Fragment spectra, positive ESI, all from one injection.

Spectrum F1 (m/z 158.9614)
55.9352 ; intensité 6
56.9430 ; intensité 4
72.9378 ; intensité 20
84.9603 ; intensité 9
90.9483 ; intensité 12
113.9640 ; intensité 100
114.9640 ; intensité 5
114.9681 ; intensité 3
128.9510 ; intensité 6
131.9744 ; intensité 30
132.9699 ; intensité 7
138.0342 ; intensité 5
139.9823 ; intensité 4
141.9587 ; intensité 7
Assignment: Reads as inorganic or metal-containing ion. (p = 0.80). It comes off at 26 s.

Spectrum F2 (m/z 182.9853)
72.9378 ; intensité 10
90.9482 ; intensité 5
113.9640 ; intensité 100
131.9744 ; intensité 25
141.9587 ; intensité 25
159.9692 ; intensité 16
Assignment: Reads as inorganic or metal-containing ion. (p = 0.80). It comes off at 24 s.

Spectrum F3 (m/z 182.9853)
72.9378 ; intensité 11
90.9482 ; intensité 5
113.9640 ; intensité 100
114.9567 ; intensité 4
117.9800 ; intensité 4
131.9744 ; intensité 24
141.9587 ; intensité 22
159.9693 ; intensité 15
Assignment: Reads as inorganic or metal-containing ion. (p = 0.80). It comes off at 14 s.

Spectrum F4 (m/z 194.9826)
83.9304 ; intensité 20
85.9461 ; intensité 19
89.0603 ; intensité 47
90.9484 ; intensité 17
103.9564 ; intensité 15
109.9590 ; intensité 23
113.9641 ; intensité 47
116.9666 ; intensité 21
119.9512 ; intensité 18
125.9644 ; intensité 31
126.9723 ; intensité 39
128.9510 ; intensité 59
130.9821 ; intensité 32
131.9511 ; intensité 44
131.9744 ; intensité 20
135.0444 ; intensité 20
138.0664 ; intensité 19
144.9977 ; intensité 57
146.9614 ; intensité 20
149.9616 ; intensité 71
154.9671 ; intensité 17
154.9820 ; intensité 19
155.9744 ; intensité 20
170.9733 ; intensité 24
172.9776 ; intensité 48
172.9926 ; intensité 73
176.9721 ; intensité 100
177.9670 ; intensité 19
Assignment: Reads as inorganic or metal-containing ion. (p = 0.80). It comes off at 22 s.

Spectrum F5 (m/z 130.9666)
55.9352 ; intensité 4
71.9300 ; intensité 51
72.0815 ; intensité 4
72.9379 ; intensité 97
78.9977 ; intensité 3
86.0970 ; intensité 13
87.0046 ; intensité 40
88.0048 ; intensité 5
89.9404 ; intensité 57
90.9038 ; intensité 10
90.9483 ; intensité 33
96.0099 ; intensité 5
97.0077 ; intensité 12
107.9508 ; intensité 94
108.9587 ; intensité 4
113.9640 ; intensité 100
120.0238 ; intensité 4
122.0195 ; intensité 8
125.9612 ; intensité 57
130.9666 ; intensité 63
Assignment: Reads as iron adduct ion (FeC2H5NO2+). (p = 0.97). It comes off at 23 s.

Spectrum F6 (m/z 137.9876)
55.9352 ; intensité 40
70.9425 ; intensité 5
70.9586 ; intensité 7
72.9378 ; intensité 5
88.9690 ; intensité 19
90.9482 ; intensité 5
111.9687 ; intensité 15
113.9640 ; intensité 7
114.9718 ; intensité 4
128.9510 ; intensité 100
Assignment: Reads as inorganic or metal-containing ion. (p = 0.80). It comes off at 17 s.

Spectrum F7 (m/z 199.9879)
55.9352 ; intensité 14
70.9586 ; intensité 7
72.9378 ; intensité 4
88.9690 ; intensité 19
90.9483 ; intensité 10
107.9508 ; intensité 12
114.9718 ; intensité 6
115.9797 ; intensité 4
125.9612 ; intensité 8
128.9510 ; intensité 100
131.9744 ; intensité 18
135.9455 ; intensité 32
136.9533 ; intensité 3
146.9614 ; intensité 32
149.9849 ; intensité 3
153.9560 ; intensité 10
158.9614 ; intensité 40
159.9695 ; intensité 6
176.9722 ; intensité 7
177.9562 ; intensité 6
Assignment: Reads as inorganic or metal-containing ion. (p = 0.80). It comes off at 25 s.

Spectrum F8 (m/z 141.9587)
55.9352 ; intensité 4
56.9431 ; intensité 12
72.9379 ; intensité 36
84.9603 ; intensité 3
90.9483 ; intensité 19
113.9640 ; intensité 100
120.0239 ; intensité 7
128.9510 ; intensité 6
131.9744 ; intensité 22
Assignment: Reads as inorganic or metal-containing ion. (p = 0.80). It comes off at 24 s.

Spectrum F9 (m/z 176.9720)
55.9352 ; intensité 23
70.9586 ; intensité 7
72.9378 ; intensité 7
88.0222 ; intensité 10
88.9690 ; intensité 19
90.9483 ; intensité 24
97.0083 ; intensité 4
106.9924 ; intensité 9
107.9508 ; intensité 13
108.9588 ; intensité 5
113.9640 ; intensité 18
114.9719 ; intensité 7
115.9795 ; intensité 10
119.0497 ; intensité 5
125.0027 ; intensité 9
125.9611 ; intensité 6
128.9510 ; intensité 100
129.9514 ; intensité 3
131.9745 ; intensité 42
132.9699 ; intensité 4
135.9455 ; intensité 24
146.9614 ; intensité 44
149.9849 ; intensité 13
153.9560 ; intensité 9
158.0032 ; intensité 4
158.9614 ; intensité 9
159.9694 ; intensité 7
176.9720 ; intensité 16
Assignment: Reads as inorganic or metal-containing ion. (p = 0.80). It comes off at 15 s.

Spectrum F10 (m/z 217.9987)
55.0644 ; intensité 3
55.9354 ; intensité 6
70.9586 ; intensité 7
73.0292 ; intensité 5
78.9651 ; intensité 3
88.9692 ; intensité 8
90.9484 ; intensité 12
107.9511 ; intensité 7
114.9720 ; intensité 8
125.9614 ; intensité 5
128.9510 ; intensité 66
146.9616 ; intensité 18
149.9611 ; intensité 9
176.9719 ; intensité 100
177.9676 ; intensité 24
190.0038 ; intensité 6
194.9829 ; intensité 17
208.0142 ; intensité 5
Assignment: Reads as inorganic or metal-containing ion. (p = 0.80). It comes off at 20 s.

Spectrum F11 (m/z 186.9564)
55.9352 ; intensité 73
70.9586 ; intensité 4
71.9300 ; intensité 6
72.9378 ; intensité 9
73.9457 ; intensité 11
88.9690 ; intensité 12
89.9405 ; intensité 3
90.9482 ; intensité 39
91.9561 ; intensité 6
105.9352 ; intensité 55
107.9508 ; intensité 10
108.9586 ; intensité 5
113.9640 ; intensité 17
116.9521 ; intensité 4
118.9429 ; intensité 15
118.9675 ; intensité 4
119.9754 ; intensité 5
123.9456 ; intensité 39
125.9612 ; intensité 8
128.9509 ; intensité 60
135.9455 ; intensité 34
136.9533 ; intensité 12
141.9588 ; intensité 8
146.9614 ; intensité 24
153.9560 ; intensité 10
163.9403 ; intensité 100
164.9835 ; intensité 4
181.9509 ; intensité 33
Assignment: Reads as inorganic or metal-containing ion. (p = 0.80). It comes off at 26 s.

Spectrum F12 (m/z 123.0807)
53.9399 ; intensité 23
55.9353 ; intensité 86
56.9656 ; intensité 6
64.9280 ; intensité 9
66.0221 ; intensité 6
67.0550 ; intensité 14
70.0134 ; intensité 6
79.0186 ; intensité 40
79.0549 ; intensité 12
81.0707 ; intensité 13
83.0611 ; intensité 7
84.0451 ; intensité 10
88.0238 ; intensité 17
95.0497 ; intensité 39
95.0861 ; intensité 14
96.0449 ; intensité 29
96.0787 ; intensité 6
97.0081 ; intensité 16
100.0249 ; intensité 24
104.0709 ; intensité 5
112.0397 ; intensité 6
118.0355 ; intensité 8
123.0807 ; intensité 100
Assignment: Ion C8H11O+, likely [M+H]+ of C8H10O; structure open. It comes off at 20 s.

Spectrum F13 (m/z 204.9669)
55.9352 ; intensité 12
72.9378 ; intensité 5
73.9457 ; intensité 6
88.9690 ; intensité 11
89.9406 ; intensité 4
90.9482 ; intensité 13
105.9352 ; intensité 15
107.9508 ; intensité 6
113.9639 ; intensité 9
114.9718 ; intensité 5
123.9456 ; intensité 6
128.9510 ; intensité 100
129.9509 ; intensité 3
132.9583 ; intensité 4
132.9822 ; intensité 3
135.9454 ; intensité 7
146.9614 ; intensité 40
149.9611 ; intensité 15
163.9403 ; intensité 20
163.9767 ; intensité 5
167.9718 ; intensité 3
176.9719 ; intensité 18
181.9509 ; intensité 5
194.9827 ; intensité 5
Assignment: Reads as inorganic or metal-containing ion. (p = 0.80). It comes off at 19 s.

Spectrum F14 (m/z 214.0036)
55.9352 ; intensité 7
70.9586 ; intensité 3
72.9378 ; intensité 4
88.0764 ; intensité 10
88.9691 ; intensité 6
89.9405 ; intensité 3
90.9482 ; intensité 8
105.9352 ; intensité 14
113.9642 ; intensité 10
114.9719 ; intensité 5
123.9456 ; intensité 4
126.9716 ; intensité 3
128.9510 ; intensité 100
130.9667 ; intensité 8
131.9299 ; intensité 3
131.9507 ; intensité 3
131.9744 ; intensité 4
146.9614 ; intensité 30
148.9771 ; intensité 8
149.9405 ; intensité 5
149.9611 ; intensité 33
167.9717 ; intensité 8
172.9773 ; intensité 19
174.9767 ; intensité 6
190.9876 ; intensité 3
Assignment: Reads as inorganic or metal-containing ion. (p = 0.80). It comes off at 27 s.

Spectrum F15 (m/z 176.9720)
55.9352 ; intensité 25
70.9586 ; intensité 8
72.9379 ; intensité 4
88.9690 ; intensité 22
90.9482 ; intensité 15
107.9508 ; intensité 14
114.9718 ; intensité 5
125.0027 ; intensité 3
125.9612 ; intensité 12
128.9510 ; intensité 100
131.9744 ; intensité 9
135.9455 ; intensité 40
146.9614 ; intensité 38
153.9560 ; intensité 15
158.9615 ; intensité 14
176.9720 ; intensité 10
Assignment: Reads as inorganic or metal-containing ion. (p = 0.80). It comes off at 26 s.

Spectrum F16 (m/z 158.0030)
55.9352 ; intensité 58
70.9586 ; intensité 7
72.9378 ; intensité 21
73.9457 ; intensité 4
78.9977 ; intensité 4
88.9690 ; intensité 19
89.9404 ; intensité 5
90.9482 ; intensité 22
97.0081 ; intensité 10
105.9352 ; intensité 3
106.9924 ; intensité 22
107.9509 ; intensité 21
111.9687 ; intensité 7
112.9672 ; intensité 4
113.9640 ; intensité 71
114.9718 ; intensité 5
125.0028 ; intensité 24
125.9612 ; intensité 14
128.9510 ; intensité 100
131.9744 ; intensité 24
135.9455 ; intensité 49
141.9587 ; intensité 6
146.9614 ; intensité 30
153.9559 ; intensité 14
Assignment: Reads as inorganic or metal-containing ion. (p = 0.80). It comes off at 21 s.

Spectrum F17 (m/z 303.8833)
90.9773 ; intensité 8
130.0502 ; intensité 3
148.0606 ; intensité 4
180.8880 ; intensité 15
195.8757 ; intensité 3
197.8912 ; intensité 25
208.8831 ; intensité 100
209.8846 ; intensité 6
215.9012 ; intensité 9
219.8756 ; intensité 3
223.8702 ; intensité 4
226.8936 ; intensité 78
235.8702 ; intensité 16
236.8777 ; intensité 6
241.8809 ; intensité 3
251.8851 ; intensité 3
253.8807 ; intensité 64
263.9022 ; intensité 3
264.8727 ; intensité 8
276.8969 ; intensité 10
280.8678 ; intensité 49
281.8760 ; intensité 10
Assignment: Reads as inorganic or metal-containing ion. (p = 0.80). It comes off at 16 s.

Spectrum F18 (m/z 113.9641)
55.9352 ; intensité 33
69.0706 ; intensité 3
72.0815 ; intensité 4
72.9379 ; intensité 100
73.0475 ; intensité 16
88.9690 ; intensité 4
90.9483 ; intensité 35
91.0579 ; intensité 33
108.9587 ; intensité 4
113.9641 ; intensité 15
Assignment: Reads as iron adduct ion (FeC2H4NO+). (p = 0.97). It comes off at 24 s.

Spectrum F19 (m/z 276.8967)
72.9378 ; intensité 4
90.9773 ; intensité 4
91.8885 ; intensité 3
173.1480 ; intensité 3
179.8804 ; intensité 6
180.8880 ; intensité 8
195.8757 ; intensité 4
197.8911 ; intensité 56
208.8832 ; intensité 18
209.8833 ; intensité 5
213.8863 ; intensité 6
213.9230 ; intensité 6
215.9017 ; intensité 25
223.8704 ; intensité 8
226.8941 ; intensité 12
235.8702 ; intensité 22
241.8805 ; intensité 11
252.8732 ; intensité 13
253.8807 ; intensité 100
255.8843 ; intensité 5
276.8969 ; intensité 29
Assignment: Reads as inorganic or metal-containing ion. (p = 0.80). It comes off at 17 s.

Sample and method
Instrument: Q Exactive
Study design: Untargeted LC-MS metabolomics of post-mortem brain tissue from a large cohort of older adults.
Sample: run type: blank
Title: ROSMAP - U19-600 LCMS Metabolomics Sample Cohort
Keywords: brain
Accession: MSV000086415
